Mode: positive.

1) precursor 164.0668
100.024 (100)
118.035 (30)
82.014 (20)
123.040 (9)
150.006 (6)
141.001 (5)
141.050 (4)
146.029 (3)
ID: Reads as magnesium adduct ion (MgC6H10N3O+). RT 34 s.

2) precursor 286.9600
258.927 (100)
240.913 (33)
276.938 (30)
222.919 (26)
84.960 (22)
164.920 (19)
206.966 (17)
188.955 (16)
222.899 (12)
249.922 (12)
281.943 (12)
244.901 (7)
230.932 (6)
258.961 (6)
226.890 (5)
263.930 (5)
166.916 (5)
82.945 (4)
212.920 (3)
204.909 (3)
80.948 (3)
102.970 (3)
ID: Likely inorganic or metal-containing ion. RT 35 s.

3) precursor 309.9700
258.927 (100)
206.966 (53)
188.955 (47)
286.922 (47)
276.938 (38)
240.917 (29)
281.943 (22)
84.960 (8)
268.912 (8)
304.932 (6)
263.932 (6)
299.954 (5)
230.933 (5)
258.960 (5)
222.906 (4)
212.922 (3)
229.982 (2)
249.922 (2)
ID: Likely inorganic or metal-containing ion. RT 35 s.

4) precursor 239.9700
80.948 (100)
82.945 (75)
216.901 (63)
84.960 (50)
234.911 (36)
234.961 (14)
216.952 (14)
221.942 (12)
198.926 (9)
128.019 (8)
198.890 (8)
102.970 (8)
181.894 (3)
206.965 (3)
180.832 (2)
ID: Likely inorganic or metal-containing ion. RT 36 s.

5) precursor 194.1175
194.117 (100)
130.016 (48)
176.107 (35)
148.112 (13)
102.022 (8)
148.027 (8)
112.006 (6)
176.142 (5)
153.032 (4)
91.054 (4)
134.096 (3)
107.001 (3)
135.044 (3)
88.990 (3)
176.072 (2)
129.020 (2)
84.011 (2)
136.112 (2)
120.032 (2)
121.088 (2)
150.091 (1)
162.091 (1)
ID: Tentative composition C11H16NO2+. RT 39 s.

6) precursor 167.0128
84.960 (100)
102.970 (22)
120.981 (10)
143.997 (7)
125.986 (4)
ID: Likely inorganic or metal-containing ion. RT 31 s.

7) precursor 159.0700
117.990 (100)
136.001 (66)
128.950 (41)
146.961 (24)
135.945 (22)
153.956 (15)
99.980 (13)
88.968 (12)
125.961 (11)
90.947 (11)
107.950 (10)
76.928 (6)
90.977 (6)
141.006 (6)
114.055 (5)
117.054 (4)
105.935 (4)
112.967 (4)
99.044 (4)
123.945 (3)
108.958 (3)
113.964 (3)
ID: Likely inorganic or metal-containing ion. This scan alone may not settle the call. RT 32 s.

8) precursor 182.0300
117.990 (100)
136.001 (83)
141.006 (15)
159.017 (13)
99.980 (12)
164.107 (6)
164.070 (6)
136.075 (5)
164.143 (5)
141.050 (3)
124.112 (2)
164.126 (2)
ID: Ranked ion formulas (unconfirmed): C5H12NO2S2+ (score 0.17, explains 38%). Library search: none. RT 39 s.

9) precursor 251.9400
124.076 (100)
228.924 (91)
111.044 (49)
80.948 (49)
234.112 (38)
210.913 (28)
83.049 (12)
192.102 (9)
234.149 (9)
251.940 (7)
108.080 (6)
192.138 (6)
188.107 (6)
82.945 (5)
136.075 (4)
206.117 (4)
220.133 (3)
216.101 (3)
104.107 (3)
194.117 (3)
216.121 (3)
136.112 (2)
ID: Likely inorganic or metal-containing ion. This scan alone may not settle the call. RT 37 s.

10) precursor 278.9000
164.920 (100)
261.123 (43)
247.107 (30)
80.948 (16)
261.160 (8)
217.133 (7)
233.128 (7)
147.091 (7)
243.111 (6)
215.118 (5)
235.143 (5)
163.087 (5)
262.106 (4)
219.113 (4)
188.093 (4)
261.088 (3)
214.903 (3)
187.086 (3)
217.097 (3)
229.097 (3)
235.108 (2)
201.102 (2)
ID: Likely inorganic or metal-containing ion. This scan alone may not settle the call. RT 38 s.

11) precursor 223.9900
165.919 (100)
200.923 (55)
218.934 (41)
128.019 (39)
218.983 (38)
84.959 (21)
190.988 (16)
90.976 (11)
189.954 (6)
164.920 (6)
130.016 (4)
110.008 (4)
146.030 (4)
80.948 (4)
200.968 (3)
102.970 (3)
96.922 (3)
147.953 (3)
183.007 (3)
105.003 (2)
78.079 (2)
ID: Likely inorganic or metal-containing ion. RT 36 s.

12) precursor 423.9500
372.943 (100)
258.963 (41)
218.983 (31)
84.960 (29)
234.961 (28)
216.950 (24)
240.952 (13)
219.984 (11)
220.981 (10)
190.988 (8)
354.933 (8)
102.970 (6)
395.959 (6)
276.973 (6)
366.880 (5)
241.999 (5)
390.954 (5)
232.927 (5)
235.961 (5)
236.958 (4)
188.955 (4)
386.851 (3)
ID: Likely inorganic or metal-containing ion. RT 34 s.

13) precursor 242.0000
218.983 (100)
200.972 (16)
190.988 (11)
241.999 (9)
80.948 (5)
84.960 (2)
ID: Likely inorganic or metal-containing ion. RT 35 s.

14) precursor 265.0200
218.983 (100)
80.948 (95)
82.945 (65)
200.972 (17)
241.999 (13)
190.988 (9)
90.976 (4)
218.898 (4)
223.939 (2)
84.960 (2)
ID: Likely inorganic or metal-containing ion. RT 35 s.

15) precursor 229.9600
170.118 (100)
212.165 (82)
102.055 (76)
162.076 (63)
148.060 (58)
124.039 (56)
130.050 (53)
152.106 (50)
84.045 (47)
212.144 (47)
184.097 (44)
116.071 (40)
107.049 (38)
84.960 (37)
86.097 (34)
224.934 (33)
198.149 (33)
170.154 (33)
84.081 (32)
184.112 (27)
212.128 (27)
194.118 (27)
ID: Likely inorganic or metal-containing ion. This scan alone may not settle the call. RT 39 s.
